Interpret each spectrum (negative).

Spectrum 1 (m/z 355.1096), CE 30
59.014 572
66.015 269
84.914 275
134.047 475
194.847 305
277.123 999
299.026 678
Ion formula C13H24ClN2O5S-; adduct and structure open. This ion alone may not settle the call. The spectrum may be mixed. Elutes at 38 s.

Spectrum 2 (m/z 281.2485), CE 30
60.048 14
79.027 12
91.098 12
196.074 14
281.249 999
Tentative composition C18H33O2-. This ion alone may not settle the call. Elutes at 37 s.

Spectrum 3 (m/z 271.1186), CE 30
59.014 999 C2H3O2-
87.009 382 C3H3O3-
113.902 375
135.951 345
271.119 817 C13H19O6- (precursor)
Tentative composition C13H19O6-. The spectrum may be mixed. Elutes at 38 s.

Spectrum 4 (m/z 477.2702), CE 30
59.014 999 C2H3O2-
96.885 374
97.066 435 C6H9O-
113.061 467 C6H9O2-
185.155 379 C11H21O2-
272.331 350
Tentative composition C23H41O10-. This ion alone may not settle the call. The spectrum may be mixed. Elutes at 36 s.

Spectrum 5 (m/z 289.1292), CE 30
59.014 999 C2H3O2-
87.009 170 C3H3O3-
135.032 168
Tentative composition C13H21O7-. The spectrum may be mixed. Elutes at 38 s.

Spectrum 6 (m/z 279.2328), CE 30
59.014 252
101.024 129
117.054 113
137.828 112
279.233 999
Ion formula C18H31O2-; adduct and structure open. A better scan would help confirm this. The spectrum may be mixed. Elutes at 38 s.

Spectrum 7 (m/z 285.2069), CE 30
59.014 999 C2H3O2-
78.953 132
285.209 599 C16H29O4- (precursor)
Ion formula C16H29O4-; adduct and structure open. A better scan would help confirm this. The spectrum may be mixed. Elutes at 38 s.

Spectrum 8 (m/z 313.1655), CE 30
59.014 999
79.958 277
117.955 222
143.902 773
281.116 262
Tentative composition C16H25O6-. A better scan would help confirm this. The spectrum may be mixed. Elutes at 36 s.

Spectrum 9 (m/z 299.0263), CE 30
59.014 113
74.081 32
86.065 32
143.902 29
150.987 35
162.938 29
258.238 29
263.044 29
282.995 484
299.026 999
Candidate ion formulas, none certain: C9H7N4O8- (score 0.81, explains 54%). If right, neutral C9H8N4O8, [M-H]-. Elutes at 37 s.

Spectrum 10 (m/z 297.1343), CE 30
58.957 738
59.014 999 C2H3O2-
130.043 741 C9H6O-•
Tentative composition C15H21O6-. A better scan would help confirm this. The spectrum may be mixed. Elutes at 36 s.

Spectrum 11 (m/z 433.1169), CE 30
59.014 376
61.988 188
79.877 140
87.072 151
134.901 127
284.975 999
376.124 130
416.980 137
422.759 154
Candidate ion formulas, none certain: C21H22ClN2O6- (score 0.25, explains 24%). Elutes at 37 s.

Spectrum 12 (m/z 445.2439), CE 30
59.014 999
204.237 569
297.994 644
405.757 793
Tentative composition C22H37O9-. A better scan would help confirm this. Some main peaks are unassigned, so the spectrum may be mixed. The spectrum may be mixed. Elutes at 36 s.

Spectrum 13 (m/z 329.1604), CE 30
50.025 196
59.014 999 C2H3O2-
61.988 234
87.009 293 C3H3O3-
90.969 204
143.073 240
164.045 194
311.228 224
Ion formula C16H25O7-; adduct and structure open. A better scan would help confirm this. The spectrum may be mixed. Elutes at 37 s.

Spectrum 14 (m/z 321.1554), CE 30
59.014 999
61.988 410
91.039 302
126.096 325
Tentative composition C14H25O8-. The spectrum may be mixed. Elutes at 36 s.

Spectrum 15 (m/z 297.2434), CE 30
59.014 153 C2H3O2-
126.996 44
147.143 43
181.946 45
297.244 999 C18H33O3- (precursor)
Tentative composition C18H33O3-. The spectrum may be mixed. Elutes at 37 s.

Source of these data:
Organism: Caenorhabditis elegans
Acquired on: Thermo Orbitrap ID-X Tribrid
Method: negative mode lipidomics, C18
Material: whole worms (day 1 adults)
Medium: NGM plates with OP50, 51 mM NaCl
Genotype: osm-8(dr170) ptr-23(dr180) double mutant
Time: day 1 adult
Run details: sample source: C.Elegans tissue
Project: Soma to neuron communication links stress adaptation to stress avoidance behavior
